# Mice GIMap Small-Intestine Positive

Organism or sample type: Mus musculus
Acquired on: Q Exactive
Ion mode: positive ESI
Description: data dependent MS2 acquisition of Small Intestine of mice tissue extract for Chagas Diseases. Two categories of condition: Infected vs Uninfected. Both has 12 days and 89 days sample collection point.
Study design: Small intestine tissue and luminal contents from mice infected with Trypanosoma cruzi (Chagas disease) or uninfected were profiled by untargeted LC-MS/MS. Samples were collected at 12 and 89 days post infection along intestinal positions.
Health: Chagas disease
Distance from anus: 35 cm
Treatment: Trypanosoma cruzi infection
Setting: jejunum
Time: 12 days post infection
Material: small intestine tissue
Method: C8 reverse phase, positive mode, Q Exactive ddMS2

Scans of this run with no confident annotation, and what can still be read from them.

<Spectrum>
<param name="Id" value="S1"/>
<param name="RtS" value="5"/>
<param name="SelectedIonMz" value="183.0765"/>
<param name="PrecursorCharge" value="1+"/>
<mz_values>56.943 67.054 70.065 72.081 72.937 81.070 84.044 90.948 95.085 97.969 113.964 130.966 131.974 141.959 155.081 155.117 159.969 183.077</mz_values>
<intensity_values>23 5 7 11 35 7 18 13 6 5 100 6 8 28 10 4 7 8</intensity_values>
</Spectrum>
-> Losses from the precursor: CO to 155.081. Small ions: 155.081 C7H11N2O2+, 95.085 C7H11+, 84.044 C4H6NO+, 81.070 C6H9+, 72.081 C4H10N+, 70.065 C4H8N+, 67.054 C5H7+. Often a marker: 84.044 (glutamate or glutamine fragment); isomers are possible. No formula scored well. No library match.

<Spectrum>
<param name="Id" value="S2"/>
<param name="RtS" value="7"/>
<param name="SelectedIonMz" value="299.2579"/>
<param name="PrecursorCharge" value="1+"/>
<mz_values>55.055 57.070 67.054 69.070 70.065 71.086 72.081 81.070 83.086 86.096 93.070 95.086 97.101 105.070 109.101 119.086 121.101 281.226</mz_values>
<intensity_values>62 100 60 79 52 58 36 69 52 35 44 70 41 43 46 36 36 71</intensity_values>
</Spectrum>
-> Small ions: 109.101 C8H13+, 97.101 C7H13+, 95.086 C7H11+, 93.070 C7H9+, 86.096 C5H12N+, 83.086 C6H11+, 81.070 C6H9+, 72.081 C4H10N+, 71.086 C5H11+, 70.065 C4H8N+, 69.070 C5H9+, 67.054 C5H7+, 57.070 C4H9+, 55.055 C4H7+. Often a marker: 86.096 (leucine or isoleucine immonium), 70.065 (proline immonium); isomers are possible. No formula scored well. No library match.

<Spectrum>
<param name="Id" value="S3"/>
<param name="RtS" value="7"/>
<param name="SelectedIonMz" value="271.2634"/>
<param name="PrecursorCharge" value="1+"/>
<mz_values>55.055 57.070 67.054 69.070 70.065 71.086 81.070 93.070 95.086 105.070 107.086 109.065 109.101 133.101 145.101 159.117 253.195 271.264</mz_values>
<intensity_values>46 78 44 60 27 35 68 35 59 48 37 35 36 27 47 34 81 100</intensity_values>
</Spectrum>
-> Small ions: 71.086 C5H11+, 70.065 C4H8N+, 69.070 C5H9+, 67.054 C5H7+, 57.070 C4H9+, 55.055 C4H7+. Often a marker: 70.065 (proline immonium); isomers are possible. No formula scored well. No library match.

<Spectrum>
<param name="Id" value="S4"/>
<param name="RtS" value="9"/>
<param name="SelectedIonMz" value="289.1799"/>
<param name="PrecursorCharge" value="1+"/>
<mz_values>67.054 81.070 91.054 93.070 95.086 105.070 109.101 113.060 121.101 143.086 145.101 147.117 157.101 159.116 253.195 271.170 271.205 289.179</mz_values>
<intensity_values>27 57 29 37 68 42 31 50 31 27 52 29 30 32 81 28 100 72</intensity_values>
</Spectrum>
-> The ion is C18H25O3+.
Fragment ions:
289.179: precursor
271.170: C18H23O2+
159.116: C12H15+
157.101: C12H13+
147.117: C11H15+
145.101: C11H13+
143.086: C11H11+
121.101: C9H13+
113.060: C6H9O2+
109.101: C8H13+
105.070: C8H9+
95.086: C7H11+
93.070: C7H9+
91.054: C7H7+
81.070: C6H9+
67.054: C5H7+
Ranked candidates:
CC12CCC3C(CCC4=CC(=O)OCC43C)C1CCC2=O as [M+H]+, p=0.06
CC12CCC3C(CCC4CC(=O)OC(=O)C43C)C1CCC2O as [M+H-H2O]+, p=0.05
CC12CCC3C(CCC4(O)OC(=O)CCC34C)C1CCC2=O as [M+H-H2O]+, p=0.04
none of these, p=0.85

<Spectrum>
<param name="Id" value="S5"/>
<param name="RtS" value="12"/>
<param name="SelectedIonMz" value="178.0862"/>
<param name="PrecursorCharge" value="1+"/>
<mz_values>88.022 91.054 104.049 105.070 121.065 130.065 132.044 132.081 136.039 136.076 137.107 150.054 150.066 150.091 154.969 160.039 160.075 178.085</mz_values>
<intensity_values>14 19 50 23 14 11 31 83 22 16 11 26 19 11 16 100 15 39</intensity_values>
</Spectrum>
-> The ion is C10H12NO2+.
Fragment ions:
178.085: precursor
160.075: C10H10NO+
150.091: C9H12NO+
150.054: C8H8NO2+
136.076: C8H10NO+
136.039: C7H6NO2+
132.081: C9H10N+
132.044: C8H6NO+
130.065: C9H8N+
121.065: C8H9O+
105.070: C8H9+
104.049: C7H6N+
91.054: C7H7+

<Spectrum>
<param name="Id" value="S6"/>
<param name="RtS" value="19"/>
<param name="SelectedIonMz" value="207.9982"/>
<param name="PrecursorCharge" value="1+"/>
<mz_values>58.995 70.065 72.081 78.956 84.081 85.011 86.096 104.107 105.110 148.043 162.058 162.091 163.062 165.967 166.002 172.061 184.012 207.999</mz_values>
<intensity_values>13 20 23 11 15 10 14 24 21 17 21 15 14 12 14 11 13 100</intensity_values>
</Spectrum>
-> Losses from the precursor: C5H7NO3 to 78.956. No formula scored well. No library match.

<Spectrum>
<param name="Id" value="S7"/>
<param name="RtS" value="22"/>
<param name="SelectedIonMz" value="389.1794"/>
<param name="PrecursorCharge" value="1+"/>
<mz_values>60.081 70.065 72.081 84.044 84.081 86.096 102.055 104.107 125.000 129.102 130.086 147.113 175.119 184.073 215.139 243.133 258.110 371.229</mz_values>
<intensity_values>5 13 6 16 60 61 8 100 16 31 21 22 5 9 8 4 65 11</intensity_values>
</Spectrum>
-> Small ions: 147.113 C6H15N2O2+, 130.086 C6H12NO2+, 129.102 C6H13N2O+, 104.107 C5H14NO+, 102.055 C4H8NO2+, 86.096 C5H12N+, 84.081 C5H10N+, 84.044 C4H6NO+, 72.081 C4H10N+, 70.065 C4H8N+, 60.081 C3H10N+. Often a marker: 104.107 (choline), 84.081 (lysine or pipecolate immonium), 84.044 (glutamate or glutamine fragment); isomers are possible. No formula scored well. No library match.

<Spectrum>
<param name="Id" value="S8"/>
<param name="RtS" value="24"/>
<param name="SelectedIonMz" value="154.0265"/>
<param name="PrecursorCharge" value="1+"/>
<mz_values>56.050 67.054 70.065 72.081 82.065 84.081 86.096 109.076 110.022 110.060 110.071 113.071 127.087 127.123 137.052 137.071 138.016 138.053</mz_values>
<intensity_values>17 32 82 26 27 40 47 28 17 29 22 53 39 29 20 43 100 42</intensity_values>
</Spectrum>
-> Ion formula probably C5H9KNO2+. This ion alone may not settle the call. Some main peaks are unassigned, so the spectrum may be mixed.
